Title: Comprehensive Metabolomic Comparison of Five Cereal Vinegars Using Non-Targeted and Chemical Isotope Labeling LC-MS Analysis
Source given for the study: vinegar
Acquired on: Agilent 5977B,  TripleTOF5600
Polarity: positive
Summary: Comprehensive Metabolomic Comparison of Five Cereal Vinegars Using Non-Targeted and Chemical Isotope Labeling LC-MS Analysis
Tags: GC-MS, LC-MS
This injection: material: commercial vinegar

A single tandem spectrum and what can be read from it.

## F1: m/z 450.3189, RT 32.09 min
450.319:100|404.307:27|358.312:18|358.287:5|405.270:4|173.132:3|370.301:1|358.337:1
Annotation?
Best ion formula, uncertain: C24H45NNaO5+. A better scan would help confirm this.
